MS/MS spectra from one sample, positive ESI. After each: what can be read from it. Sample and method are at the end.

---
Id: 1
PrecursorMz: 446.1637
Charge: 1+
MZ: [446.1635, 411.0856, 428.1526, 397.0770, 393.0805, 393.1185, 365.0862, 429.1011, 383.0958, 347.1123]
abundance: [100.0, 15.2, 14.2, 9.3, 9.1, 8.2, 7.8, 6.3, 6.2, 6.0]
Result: Unknown. Observed at 2.5 min.

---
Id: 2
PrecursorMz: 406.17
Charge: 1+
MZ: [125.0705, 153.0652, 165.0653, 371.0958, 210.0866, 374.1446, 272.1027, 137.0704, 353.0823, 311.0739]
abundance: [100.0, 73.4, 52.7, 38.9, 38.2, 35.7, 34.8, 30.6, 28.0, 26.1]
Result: Fragments with one fitting formula: 153.0652 C7H9N2O2+, 137.0704 C7H9N2O+, 125.0705 C6H9N2O+. Observed at 2.4 min.

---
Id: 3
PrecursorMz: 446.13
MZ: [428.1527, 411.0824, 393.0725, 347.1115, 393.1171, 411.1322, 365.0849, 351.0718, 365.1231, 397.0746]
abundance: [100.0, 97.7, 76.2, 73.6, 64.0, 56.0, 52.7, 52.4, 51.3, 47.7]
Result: No confident match or formula. Observed at 2.5 min.

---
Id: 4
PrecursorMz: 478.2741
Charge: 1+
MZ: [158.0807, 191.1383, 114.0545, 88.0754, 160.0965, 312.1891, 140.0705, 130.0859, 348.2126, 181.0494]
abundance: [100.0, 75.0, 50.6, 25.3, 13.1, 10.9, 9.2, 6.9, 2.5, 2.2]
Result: Fragments with one fitting formula: 160.0965 C7H14NO3+, 158.0807 C7H12NO3+, 140.0705 C7H10NO2+, 130.0859 C6H12NO2+, 114.0545 C5H8NO2+, 88.0754 C4H10NO+. Observed at 2.6 min.

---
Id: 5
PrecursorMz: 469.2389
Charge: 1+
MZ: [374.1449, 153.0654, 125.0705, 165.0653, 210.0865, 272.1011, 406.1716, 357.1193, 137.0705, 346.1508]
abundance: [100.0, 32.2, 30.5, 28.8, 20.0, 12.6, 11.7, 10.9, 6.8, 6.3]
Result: Fragments with one fitting formula: 153.0654 C7H9N2O2+, 137.0705 C7H9N2O+, 125.0705 C6H9N2O+. Observed at 2.6 min.

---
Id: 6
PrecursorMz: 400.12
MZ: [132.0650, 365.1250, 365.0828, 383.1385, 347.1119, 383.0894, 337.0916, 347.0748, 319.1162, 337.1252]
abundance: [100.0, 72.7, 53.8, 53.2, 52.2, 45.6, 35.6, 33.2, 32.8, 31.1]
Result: Fragments with one fitting formula: 132.0650 C5H10NO3+. Observed at 2.5 min.

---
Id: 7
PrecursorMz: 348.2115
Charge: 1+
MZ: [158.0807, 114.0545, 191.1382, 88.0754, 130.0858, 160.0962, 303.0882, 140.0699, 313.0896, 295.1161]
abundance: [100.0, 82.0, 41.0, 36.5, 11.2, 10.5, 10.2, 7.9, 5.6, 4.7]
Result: Fragments with one fitting formula: 160.0962 C7H14NO3+, 158.0807 C7H12NO3+, 140.0699 C7H10NO2+, 130.0858 C6H12NO2+, 114.0545 C5H8NO2+, 88.0754 C4H10NO+. Observed at 2.6 min.

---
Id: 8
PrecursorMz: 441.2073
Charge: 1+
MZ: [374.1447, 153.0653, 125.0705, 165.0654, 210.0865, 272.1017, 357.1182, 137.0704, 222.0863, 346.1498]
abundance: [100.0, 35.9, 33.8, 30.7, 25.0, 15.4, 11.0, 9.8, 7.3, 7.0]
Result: Fragments with one fitting formula: 153.0653 C7H9N2O2+, 137.0704 C7H9N2O+, 125.0705 C6H9N2O+. Observed at 2.8 min.

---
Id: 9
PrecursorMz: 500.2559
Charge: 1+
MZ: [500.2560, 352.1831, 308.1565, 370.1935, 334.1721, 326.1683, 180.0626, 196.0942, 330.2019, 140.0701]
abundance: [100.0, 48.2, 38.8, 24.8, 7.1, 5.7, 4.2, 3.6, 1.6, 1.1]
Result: Unknown. Observed at 2.6 min.

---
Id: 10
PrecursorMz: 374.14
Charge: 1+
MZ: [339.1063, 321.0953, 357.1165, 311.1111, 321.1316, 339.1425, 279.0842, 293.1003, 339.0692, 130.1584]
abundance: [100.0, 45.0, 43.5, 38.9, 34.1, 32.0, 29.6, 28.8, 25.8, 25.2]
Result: Fragments with one fitting formula: 130.1584 C8H20N+. Observed at 2.9 min.

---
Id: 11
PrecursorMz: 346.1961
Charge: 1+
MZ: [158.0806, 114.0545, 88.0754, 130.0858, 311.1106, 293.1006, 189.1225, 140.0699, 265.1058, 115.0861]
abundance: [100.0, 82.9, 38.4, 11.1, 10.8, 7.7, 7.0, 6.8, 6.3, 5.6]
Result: Fragments with one fitting formula: 158.0806 C7H12NO3+, 140.0699 C7H10NO2+, 130.0858 C6H12NO2+, 115.0861 C5H11N2O+, 114.0545 C5H8NO2+, 88.0754 C4H10NO+. Observed at 2.8 min.

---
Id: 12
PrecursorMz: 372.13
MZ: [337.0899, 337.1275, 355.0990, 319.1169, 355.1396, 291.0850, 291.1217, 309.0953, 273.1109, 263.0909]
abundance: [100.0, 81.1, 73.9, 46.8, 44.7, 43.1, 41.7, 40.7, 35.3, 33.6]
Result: No confident match or formula. Observed at 2.6 min.

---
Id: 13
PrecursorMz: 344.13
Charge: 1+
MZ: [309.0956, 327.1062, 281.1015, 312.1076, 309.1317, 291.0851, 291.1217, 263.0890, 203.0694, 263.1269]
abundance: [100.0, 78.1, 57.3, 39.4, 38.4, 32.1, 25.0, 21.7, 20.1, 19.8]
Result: Unknown. Observed at 2.6 min.

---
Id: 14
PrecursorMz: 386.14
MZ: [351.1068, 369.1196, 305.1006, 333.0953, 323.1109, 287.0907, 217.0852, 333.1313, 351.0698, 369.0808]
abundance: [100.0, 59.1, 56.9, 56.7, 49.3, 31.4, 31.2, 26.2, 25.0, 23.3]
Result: No confident match or formula. Observed at 2.4 min.

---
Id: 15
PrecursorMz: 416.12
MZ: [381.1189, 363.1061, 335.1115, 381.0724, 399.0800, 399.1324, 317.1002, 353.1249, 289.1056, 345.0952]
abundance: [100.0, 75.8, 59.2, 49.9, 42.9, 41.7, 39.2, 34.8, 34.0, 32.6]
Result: Likely metal adduct ion. Estimated probability 0.67. Observed at 2.7 min.

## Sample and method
Source given for the study: environmental samples
MS platform: Q Exactive
Extract: solid phase extraction (PPL), methanol
Material: soil dissolved organic matter
Method: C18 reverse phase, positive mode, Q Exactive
Setting: Amazon rain-forest soil
Project: Soil DOM
